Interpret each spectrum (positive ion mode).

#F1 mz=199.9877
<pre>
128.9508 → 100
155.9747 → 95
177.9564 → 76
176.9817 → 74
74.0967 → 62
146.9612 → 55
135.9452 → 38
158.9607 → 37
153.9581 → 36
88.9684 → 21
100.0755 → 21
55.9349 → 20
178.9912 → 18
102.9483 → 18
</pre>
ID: Reads as inorganic or metal-containing ion. RT = 89 s

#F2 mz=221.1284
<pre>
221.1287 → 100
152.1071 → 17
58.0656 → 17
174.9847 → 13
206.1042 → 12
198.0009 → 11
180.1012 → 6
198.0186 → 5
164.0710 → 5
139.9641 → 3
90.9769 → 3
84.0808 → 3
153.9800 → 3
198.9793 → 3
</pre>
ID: Tentative composition C12H17N2O2+. RT = 93 s.
Peaks:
m/z 58.0656 C3H8N+ (C9H9NO2 lost)
m/z 84.0808 C5H10N+ (C7H7NO2 lost)
m/z 152.1071 C9H14NO+ (C3H3NO lost)
m/z 164.0710 C9H10NO2+ (C3H7N lost)
m/z 180.1012 C10H14NO2+ (C2H3N lost)
m/z 206.1042 C11H14N2O2+•
m/z 221.1287 C12H17N2O2+ precursor

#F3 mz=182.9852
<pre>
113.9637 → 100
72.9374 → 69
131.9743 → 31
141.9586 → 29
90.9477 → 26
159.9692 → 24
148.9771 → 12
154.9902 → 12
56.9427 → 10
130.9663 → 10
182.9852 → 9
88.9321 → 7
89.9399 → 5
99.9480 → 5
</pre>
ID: Reads as inorganic or metal-containing ion. RT = 94 s

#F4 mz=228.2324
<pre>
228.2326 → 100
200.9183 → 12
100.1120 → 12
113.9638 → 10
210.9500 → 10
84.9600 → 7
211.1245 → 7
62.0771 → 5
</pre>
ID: Ion formula C14H30NO+; adduct and structure open. A better scan would help confirm this. RT = 94 s

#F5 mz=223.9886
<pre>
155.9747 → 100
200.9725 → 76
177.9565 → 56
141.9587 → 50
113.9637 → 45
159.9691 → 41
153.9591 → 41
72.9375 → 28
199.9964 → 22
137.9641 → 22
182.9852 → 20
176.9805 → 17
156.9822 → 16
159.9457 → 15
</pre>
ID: Reads as inorganic or metal-containing ion. RT = 95 s

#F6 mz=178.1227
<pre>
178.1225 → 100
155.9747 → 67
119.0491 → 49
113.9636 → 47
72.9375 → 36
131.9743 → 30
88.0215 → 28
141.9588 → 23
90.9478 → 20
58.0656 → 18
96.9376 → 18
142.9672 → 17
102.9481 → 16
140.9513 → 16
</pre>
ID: Ion formula C11H16NO+; adduct and structure open. Much of the strong signal is not assigned to this ion. RT = 96 s

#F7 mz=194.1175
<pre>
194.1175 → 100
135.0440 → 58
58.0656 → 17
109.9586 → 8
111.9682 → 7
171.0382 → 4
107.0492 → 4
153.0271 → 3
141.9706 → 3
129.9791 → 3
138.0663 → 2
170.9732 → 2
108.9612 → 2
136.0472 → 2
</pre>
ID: Ion C11H16NO2+, likely [M+H]+ of C11H15NO2; structure open. A better scan would help confirm this. RT = 97 s.
Peaks:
m/z 58.0656 C3H8N+ (C8H8O2 lost)
m/z 107.0492 C7H7O+ (C4H9NO lost)
m/z 135.0440 C8H7O2+ (C3H9N lost)
m/z 194.1175 C11H16NO2+ precursor

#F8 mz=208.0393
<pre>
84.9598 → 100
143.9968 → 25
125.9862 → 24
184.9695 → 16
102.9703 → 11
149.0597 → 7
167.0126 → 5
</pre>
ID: Likely calcium adduct ion: CaC7H10N3O2+. RT = 98 s

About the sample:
Mass spectrometer: Q Exactive
This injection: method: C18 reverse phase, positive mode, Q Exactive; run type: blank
Data set: ONR Primary - plasma
Tags: sleep, GNPS, plasma, metabolomics
Repository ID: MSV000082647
